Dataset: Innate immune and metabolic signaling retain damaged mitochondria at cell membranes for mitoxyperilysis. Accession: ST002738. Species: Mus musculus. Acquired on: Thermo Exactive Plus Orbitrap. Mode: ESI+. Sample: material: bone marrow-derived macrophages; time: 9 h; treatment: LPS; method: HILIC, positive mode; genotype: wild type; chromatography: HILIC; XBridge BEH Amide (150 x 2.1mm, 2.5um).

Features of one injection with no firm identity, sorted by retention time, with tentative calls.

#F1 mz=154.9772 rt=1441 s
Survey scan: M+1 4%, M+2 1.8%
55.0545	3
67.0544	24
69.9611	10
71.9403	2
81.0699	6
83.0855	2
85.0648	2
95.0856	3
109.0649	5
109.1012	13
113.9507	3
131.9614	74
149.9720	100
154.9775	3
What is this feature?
Unassigned.

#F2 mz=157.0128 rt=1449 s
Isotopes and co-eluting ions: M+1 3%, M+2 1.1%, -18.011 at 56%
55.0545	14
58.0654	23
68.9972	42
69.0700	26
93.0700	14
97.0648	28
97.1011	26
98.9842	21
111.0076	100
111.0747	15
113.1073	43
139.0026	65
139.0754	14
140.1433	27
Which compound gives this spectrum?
Mass differences fit H2O to 139.0026, CH2O2 to 111.0076. Composition C6H5O5+; not identified further.

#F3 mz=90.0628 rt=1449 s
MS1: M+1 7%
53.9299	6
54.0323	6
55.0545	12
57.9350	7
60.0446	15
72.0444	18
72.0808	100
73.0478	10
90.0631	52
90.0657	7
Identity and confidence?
No annotation.

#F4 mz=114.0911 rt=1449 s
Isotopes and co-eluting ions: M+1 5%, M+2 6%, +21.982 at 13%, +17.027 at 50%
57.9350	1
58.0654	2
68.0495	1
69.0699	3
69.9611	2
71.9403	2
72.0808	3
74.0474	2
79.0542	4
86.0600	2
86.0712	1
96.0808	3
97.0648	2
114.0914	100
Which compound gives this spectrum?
Mass differences fit H2O to 96.0808, H2O + NH3 to 79.0542, C2H2O to 72.0808, CH3NO to 69.0699. Ion C6H12NO+, likely [M+H]+ of C6H11NO; structure open.
Chance of each structure: Caprolactam, OC1=NCCCCC1 as [M+H]+ 0.13; Aminocaproic acid, NCCCCCC(=O)O as [M+H-H2O]+ 0.10; something else 0.77

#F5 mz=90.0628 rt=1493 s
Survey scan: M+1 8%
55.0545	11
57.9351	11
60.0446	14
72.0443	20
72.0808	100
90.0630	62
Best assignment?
Unknown.

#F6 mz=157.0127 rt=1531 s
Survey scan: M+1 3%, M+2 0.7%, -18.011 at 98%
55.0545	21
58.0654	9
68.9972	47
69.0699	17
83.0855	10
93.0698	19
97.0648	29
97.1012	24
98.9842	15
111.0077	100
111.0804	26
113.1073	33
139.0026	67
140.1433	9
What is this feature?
Mass differences fit H2O to 139.0026, CH2O2 to 111.0077. Ion C6H5O5+, likely [M+H]+ of C6H4O5; structure open.
Chance of each structure for C6H4O5 [M+H]+: 2-hydroxy-6-oxopyran-4-carboxylic acid, O=C(O)c1cc(O)oc(=O)c1 0.05; 2,5-Furandicarboxylic acid, O=C(O)c1ccc(C(=O)O)o1 0.05; 4-hydroxy-6-oxopyran-3-carboxylic acid, O=C(O)c1coc(=O)cc1O 0.05; 4-hydroxy-6-oxopyran-2-carboxylic acid, O=C(O)c1cc(O)cc(=O)o1 0.05; something else 0.80

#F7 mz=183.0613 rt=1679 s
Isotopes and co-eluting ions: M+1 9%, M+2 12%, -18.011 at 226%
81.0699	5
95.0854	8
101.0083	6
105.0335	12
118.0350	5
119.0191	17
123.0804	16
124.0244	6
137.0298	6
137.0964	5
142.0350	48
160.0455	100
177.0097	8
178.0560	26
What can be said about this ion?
Likely magnesium adduct ion: MgC6H11N2O3+.

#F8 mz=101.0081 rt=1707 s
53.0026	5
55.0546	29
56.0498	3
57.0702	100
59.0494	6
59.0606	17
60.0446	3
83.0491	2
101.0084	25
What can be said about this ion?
Unknown. The spectrum may be mixed.

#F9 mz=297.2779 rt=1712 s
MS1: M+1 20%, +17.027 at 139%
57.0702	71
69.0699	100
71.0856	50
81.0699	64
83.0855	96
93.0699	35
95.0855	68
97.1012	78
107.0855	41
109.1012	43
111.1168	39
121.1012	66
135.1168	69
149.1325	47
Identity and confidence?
Tentatively the lipid FA 18:1 methyl ester (C19H36O2, [M+H]+).

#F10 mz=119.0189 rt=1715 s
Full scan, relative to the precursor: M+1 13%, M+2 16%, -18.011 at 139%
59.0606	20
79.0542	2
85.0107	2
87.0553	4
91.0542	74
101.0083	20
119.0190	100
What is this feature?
Mass differences fit H2O to 101.0083.

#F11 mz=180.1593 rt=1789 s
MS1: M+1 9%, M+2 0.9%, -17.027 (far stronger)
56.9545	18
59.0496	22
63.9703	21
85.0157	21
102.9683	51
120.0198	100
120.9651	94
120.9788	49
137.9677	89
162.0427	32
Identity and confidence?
Reads as inorganic or metal-containing ion.

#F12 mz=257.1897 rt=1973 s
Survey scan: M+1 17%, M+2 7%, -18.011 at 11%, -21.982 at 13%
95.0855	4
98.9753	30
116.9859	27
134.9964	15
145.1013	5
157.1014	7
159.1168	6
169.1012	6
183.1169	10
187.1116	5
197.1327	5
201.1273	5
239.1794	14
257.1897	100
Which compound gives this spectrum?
Mass differences fit H2O to 239.1794, C4H8 to 201.1273. Ion formula probably C18H25O+.
Chance of each structure for C18H26O2 [M+H-H2O]+: Nandrolone, CC12CCC3C4CCC(=O)C=C4CCC3C1CCC2O 0.30; something else 0.70

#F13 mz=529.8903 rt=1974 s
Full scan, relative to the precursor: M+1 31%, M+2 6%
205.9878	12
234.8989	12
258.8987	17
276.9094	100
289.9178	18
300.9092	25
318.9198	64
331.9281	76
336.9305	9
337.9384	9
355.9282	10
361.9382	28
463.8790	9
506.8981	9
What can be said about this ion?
Reads as inorganic or metal-containing ion.

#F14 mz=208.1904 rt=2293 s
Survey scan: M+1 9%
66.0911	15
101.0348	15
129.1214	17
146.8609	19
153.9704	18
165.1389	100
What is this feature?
Unassigned.

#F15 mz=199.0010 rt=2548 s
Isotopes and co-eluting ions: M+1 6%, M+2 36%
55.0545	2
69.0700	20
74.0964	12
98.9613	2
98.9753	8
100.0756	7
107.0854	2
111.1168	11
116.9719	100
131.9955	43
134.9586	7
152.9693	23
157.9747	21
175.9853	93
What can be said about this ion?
Reads as inorganic or metal-containing ion.

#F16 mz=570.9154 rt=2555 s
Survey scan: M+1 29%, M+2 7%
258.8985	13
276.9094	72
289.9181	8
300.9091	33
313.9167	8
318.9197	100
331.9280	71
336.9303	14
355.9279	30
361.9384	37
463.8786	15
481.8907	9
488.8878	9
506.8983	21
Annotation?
Reads as inorganic or metal-containing ion.

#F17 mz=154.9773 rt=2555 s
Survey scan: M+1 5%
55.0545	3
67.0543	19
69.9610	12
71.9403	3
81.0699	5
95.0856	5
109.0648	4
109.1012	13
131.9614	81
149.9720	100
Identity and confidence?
Reads as inorganic or metal-containing ion.
